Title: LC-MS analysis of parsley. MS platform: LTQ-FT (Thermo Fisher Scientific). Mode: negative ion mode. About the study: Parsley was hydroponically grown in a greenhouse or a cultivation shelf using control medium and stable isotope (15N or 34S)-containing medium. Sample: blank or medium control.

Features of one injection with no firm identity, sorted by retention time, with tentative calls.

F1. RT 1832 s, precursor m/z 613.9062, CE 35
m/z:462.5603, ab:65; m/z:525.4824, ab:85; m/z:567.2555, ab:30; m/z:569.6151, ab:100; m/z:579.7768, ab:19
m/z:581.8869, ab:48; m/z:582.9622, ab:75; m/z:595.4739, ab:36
Reads as inorganic or metal-containing ion. The spectrum may be mixed.

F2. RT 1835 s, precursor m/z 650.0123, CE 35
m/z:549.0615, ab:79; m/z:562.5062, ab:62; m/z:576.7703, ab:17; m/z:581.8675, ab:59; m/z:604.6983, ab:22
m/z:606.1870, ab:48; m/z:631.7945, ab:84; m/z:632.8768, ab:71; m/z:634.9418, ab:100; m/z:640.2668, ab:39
Reads as inorganic or metal-containing ion. The spectrum may be mixed.

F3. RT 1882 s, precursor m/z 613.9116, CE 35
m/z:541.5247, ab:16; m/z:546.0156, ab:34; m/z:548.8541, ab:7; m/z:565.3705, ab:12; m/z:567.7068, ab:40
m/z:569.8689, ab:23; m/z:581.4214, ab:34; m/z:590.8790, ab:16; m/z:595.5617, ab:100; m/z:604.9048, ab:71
Reads as inorganic or metal-containing ion. The spectrum may be mixed.

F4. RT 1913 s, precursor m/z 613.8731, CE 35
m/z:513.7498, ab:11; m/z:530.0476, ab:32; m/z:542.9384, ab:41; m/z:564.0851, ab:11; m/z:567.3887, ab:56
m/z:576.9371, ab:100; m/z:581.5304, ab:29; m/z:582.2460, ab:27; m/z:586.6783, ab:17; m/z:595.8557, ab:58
Reads as inorganic or metal-containing ion. The spectrum may be mixed.

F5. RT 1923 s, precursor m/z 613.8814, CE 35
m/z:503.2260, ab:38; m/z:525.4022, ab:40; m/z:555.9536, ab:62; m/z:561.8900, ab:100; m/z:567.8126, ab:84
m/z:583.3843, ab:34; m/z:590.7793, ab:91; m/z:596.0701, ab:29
Reads as inorganic or metal-containing ion. The spectrum may be mixed.

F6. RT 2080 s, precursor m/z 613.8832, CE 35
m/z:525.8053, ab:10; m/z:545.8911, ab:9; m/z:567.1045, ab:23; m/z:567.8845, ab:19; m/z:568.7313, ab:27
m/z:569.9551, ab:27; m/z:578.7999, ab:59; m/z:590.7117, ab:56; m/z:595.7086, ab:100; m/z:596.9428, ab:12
Reads as inorganic or metal-containing ion. The spectrum may be mixed.

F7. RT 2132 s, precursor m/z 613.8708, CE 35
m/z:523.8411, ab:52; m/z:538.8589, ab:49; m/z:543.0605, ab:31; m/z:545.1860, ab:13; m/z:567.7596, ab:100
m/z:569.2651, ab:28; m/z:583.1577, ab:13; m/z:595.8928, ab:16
Reads as inorganic or metal-containing ion.

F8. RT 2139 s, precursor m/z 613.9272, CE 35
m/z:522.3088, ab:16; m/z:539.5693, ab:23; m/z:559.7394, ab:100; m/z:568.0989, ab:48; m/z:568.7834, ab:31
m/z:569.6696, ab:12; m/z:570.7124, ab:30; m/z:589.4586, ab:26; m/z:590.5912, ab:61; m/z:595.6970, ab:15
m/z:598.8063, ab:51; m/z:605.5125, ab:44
Reads as inorganic or metal-containing ion.

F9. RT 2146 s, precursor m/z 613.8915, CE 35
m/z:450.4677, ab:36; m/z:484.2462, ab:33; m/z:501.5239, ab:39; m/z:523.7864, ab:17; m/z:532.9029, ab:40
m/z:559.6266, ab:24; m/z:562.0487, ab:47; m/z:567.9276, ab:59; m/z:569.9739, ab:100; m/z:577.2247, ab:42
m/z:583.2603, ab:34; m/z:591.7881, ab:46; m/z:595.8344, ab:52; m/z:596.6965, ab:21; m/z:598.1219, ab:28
Reads as inorganic or metal-containing ion. The spectrum may be mixed.

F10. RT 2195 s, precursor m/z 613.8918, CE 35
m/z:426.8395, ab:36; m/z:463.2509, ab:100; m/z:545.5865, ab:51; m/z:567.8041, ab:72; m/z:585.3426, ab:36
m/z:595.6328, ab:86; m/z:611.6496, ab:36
Reads as inorganic or metal-containing ion. The spectrum may be mixed.

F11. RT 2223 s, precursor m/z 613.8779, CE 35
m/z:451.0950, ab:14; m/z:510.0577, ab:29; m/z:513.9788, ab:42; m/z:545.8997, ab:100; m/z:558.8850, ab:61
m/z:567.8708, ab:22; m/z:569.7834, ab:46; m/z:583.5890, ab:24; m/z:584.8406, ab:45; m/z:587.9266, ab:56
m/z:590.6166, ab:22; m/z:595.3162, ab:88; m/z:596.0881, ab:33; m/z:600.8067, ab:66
Reads as inorganic or metal-containing ion. The spectrum may be mixed.

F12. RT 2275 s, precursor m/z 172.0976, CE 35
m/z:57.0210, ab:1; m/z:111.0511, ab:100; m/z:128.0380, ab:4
Ion formula probably C8H14NO3-. Much of the strong signal is not assigned to this ion.

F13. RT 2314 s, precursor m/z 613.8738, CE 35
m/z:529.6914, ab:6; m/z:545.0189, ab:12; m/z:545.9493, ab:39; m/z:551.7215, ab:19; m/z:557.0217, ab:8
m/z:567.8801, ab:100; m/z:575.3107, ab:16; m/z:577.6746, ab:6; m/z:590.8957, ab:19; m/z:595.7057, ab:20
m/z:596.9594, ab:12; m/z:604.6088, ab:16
Reads as inorganic or metal-containing ion. The spectrum may be mixed.

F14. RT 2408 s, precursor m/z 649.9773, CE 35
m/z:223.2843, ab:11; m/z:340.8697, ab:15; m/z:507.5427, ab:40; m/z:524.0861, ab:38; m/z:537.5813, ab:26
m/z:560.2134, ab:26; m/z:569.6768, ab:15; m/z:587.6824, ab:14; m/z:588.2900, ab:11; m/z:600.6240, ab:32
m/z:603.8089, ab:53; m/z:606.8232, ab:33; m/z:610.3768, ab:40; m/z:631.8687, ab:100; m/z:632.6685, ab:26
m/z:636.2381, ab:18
Reads as inorganic or metal-containing ion.

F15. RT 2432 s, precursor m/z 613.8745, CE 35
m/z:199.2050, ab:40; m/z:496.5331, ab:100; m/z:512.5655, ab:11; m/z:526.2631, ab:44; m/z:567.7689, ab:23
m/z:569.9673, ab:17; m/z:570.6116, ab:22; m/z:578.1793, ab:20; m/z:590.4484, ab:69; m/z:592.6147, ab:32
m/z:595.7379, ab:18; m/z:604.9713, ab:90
Reads as inorganic or metal-containing ion.

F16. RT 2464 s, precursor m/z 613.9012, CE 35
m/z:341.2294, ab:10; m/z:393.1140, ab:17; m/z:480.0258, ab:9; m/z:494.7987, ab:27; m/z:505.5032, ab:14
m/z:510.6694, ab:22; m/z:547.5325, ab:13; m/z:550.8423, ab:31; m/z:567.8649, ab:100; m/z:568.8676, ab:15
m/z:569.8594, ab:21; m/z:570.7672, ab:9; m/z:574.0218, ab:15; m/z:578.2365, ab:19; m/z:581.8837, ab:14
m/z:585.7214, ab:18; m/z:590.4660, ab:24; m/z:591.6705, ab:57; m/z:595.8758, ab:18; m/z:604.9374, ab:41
Reads as inorganic or metal-containing ion. The spectrum may be mixed.

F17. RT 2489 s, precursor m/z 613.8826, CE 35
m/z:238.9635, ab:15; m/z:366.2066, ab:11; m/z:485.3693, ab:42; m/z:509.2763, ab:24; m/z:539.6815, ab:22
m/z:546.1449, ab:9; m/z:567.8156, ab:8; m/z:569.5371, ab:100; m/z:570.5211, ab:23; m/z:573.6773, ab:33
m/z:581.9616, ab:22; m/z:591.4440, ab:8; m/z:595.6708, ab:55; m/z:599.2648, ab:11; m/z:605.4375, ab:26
Reads as inorganic or metal-containing ion.

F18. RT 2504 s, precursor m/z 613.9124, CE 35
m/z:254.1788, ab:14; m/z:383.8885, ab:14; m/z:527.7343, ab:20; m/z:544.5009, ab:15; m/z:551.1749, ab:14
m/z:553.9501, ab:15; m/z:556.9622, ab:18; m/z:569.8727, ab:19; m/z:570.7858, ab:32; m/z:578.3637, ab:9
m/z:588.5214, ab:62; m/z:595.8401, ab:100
Reads as inorganic or metal-containing ion.

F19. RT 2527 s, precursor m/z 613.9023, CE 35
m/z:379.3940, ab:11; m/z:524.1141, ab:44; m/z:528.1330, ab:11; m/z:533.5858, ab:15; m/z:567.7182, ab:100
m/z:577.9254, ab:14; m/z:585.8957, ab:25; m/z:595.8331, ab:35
Reads as inorganic or metal-containing ion. The spectrum may be mixed.
